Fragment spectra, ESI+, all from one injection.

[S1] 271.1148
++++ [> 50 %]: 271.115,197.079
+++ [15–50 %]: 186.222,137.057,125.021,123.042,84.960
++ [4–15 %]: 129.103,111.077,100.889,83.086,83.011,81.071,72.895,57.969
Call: Fragments with one fitting formula: 83.086 C6H11+, 81.071 C6H9+.

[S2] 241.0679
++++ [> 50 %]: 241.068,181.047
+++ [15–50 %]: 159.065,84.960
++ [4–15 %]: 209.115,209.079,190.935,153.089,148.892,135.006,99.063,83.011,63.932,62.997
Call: [M+Na]+ of C9H14O6, probably triacetin, CC(=O)OCC(COC(C)=O)OC(C)=O. Class: Glycerolipids.
Annotated peaks: 83.011: C2H4NaO2+ | 135.006: C5H4NaO3+ | 153.089: C7H14NaO2+ | 159.065: C7H11O4+ | 181.047: C7H10NaO4+ | 241.068: C9H14NaO6+ precursor
Chance of each structure for C9H14O6 [M+Na]+: triacetin, CC(=O)OCC(COC(C)=O)OC(C)=O 0.86 | none of these 0.14

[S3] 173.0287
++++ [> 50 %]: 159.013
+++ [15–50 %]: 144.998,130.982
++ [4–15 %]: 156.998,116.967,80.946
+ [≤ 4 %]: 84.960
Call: Likely magnesium adduct ion: MgC4H6N4ONa+.

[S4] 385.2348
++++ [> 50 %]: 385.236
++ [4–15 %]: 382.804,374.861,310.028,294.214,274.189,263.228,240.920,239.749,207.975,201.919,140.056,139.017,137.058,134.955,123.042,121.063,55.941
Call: Best ion formula, uncertain: C22H34NaO4+.

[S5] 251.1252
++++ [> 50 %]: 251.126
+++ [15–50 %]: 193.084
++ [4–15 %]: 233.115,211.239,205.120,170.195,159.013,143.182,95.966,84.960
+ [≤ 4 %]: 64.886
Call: Best ion formula, uncertain: C12H20NaO4+.

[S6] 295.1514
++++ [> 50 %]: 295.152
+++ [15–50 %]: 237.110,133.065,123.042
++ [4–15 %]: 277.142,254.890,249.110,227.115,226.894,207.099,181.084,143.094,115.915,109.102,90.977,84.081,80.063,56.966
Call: Neutral losses: H2O to 277.142, C2H6O to 249.110. Fragments with one fitting formula: 109.102 C8H13+, 84.081 C5H10N+. Possible markers: 84.081 (lysine or pipecolate immonium).

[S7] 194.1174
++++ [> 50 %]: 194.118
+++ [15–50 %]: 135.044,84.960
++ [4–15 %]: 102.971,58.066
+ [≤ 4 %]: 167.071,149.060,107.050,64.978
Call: Tentatively (4-carboxyphenyl)methyl-trimethylazanium, C[N+](C)(C)Cc1ccc(C(=O)O)cc1 (C11H16NO2, [M]+).
Annotated peaks: 58.066: C3H8N+ | 107.050: C7H7O+ | 135.044: C8H7O2+ | 194.118: C11H16NO2+ precursor
Chance of each structure for C11H16NO2 [M]+: (4-carboxyphenyl)methyl-trimethylazanium, C[N+](C)(C)Cc1ccc(C(=O)O)cc1 0.53 | (3-carboxyphenyl)methyl-trimethylazanium, C[N+](C)(C)Cc1cccc(C(=O)O)c1 0.05 | none of these 0.42

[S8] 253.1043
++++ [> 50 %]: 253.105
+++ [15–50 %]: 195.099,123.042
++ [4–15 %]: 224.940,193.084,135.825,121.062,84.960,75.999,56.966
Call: Best ion formula, uncertain: C11H18NaO5+. This spectrum alone may not be enough to confirm it.
Annotated peaks: 121.062: C6H10NaO+ | 123.042: C5H8NaO2+ | 193.084: C9H14NaO3+ | 195.099: C9H16NaO3+ | 253.105: C11H18NaO5+ precursor

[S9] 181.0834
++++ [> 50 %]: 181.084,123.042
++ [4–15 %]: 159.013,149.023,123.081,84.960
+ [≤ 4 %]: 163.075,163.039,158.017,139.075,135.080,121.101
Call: Best ion formula, uncertain: C8H14NaO3+.
Annotated peaks: 123.042: C5H8NaO2+ | 123.081: C8H11O+ | 181.084: C8H14NaO3+ precursor
Chance of each structure for C8H14O3 [M+Na]+: 1-hydroxypropyl 2-methylbut-2-enoate, CC=C(C)C(=O)OC(O)CC 0.27 | 4-hydroxy-4-methylheptane-2,6-dione, CC(=O)CC(C)(O)CC(C)=O 0.09 | 1-hydroxypropyl 3-methylbut-2-enoate, CCC(O)OC(=O)C=C(C)C 0.07 | 6-hydroxy-6-methylheptane-2,4-dione, CC(=O)CC(=O)CC(C)(C)O 0.06 | none of these 0.51

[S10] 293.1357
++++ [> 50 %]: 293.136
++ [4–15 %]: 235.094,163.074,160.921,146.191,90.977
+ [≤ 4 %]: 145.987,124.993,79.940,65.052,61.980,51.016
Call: Best ion formula, uncertain: C14H22NaO5+.

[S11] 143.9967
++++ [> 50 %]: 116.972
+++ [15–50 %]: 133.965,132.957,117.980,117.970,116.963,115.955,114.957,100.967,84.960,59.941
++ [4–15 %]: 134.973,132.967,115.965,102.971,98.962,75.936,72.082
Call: Likely inorganic or metal-containing ion.

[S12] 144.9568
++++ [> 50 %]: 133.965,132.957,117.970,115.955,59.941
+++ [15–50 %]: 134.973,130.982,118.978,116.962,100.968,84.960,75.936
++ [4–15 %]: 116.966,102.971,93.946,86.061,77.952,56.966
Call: Likely inorganic or metal-containing ion.

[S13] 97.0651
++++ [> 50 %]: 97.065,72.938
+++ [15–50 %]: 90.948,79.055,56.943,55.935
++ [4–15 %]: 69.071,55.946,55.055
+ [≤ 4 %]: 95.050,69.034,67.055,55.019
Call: Best ion formula, uncertain: C6H9O+. This spectrum alone may not be enough to confirm it. Much of the strong signal is not assigned to this ion.

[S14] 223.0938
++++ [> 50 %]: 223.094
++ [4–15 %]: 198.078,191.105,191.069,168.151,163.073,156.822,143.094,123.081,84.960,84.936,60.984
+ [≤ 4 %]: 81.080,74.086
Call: Best ion formula, uncertain: C10H16NaO4+.

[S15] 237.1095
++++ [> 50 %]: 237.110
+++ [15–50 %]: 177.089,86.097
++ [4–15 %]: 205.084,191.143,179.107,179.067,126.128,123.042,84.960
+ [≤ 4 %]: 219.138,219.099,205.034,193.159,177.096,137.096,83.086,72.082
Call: Neutral losses: H2O to 219.099, CH4O to 205.084, C2H4O2 to 177.089. Fragments with one fitting formula: 83.086 C6H11+, 72.082 C4H10N+.

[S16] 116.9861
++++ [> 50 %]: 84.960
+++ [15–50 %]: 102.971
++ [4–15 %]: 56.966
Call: Likely inorganic or metal-containing ion.

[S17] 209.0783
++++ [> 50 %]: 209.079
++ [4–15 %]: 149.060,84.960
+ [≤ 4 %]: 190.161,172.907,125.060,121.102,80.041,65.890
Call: Best ion formula, uncertain: C9H14NaO4+. This scan alone may not settle the call.

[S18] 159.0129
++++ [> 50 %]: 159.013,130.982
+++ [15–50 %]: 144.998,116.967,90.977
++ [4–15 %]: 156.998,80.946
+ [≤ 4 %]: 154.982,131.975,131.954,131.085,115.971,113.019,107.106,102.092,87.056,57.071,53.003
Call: Likely inorganic or metal-containing ion.

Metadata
Instrument: Q Exactive
Preparation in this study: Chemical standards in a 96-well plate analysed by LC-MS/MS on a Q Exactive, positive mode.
This injection: material: chemical standard; method: positive mode, Q Exactive; run type: standard
Project: MSMS-Chooser - GNPS00004
